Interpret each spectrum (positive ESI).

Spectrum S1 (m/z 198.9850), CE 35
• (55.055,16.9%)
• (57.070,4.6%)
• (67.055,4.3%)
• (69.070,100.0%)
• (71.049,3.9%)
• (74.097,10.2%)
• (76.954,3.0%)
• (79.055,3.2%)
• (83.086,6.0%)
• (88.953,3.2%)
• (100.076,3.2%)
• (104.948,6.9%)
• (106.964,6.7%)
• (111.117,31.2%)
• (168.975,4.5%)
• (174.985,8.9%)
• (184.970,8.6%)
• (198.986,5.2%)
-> No formula scored well. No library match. The spectrum may be mixed. Retention time: 12.7 min.

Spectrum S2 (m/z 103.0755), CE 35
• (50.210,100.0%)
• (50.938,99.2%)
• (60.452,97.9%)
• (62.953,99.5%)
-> Tentative composition C5H11O2+. A better scan would help confirm this. Much of the strong signal is not assigned to this ion. The spectrum may be mixed. Retention time: 12.7 min.

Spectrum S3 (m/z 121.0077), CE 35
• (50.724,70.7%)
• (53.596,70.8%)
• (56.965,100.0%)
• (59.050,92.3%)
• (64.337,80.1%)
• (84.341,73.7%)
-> Likely inorganic or metal-containing ion. A better scan would help confirm this. (p = 0.78) The spectrum may be mixed. Retention time: 12.7 min.

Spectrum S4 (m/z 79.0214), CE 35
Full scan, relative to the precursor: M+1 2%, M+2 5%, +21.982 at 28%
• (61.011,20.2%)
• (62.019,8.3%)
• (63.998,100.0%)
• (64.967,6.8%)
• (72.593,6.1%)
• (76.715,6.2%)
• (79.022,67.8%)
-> Dimethyl sulfoxide, C[S+](C)[O-]; C2H6OS, [M+H]+. No standard was run. (p = 0.90). Retention time: 12.7 min.
Chance of each structure for C2H6OS [M+H]+: Dimethyl sulfoxide, C[S+](C)[O-], p=90% | something else, p=10%
Fragment ions: 79.022: precursor | 61.011: C2H5S+

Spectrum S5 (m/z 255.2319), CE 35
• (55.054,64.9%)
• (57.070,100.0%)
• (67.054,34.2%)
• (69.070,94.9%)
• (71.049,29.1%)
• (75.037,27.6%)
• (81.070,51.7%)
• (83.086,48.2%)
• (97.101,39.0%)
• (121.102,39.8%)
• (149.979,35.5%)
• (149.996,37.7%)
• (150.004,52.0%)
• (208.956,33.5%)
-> C16H31O2+; most likely C16H30O2 as [M+H]+. No structure assigned. (p = 0.80) The spectrum may be mixed. Retention time: 12.7 min.
Fragment ions: 121.102: C9H13+ | 97.101: C7H13+ | 83.086: C6H11+ | 81.070: C6H9+ | 71.049: C4H7O+ | 69.070: C5H9+ | 67.054: C5H7+ | 57.070: C4H9+ | 55.054: C4H7+

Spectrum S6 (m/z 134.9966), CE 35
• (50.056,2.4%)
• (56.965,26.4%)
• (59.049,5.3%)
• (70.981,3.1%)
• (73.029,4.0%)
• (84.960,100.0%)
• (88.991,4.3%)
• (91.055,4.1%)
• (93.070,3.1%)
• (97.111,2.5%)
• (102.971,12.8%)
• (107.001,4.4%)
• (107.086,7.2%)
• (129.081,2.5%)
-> Reads as calcium adduct ion (CaC2H7O4+). (p = 0.78) The spectrum may be mixed. Retention time: 12.8 min.

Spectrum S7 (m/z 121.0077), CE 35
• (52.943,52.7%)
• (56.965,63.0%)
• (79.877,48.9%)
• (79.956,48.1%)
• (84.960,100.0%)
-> Likely inorganic or metal-containing ion. (p = 0.65) The spectrum may be mixed. Retention time: 12.8 min.

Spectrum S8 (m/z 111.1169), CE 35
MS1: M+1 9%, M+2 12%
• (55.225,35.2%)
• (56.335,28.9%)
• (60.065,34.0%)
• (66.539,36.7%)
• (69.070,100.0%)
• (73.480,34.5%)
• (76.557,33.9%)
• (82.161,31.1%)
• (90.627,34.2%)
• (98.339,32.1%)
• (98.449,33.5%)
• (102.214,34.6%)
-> The ion is C8H15+. A better scan would help confirm this. Much of the strong signal is not assigned to this ion. Retention time: 12.8 min.

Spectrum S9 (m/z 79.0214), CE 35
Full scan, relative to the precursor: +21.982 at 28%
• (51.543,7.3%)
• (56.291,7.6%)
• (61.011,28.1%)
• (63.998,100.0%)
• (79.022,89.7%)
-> Dimethyl sulfoxide, C[S+](C)[O-]; C2H6OS, [M+H]+. No standard was run. (p = 0.90). Retention time: 12.8 min.
Chance of each structure for C2H6OS [M+H]+: Dimethyl sulfoxide, C[S+](C)[O-], p=90% | something else, p=10%
Fragment ions: 79.022: precursor | 61.011: C2H5S+

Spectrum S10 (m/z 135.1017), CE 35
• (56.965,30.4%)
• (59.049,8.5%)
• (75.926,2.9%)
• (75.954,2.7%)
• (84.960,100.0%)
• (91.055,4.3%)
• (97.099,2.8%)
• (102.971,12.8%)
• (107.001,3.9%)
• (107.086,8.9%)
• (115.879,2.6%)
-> Tentative composition C6H15O3+. Much of the strong signal is not assigned to this ion. The spectrum may be mixed. Retention time: 12.8 min.

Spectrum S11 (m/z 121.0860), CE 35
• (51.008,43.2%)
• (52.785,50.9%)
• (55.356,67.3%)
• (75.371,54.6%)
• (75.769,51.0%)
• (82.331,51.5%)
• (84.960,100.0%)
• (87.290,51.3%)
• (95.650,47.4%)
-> Tentative composition C5H13O3+. A better scan would help confirm this. Much of the strong signal is not assigned to this ion. The spectrum may be mixed. Retention time: 12.8 min.

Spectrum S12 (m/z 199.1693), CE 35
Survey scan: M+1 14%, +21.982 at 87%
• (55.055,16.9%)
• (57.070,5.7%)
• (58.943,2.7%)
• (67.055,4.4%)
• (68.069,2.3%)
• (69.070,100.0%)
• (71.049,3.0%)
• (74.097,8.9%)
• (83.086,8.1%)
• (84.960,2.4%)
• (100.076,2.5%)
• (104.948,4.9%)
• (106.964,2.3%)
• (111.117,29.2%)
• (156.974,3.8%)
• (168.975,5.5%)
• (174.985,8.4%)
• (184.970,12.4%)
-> C12H23O2+; most likely C12H22O2 as [M+H]+. No structure assigned. (p = 0.86). Retention time: 12.9 min.
Fragment ions: 111.117: C8H15+ | 83.086: C6H11+ | 69.070: C5H9+ | 67.055: C5H7+ | 57.070: C4H9+ | 55.055: C4H7+

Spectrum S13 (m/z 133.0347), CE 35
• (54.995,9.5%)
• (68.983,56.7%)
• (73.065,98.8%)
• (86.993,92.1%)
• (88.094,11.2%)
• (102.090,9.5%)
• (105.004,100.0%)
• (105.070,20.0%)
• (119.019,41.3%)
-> Reads as magnesium adduct ion (MgC3H9O4+). (p = 0.97) The spectrum may be mixed. Retention time: 12.9 min.

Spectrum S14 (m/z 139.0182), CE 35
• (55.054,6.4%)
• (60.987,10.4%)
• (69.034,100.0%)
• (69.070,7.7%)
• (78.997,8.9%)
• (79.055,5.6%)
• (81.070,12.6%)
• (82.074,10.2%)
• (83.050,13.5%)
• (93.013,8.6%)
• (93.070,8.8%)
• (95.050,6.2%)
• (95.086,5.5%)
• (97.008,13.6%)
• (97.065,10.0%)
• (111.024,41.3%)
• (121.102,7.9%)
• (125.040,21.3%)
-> Neutral losses: CO to 111.024. No formula scored well. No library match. The spectrum may be mixed. Retention time: 12.9 min.

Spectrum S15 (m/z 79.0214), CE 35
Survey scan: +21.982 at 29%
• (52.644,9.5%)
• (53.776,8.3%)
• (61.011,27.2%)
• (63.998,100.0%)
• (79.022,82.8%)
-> Dimethyl sulfoxide, C[S+](C)[O-]; C2H6OS, [M+H]+. No standard was run. (p = 0.90). Retention time: 12.9 min.
Chance of each structure for C2H6OS [M+H]+: Dimethyl sulfoxide, C[S+](C)[O-], p=90% | something else, p=10%
Fragment ions: 79.022: precursor | 61.011: C2H5S+

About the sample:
Species: Vibrio cholerae
Acquired on: Thermo Fusion Orbitrap
Material: bacterial cells
Strain: N16961 background
Method: rp pos
This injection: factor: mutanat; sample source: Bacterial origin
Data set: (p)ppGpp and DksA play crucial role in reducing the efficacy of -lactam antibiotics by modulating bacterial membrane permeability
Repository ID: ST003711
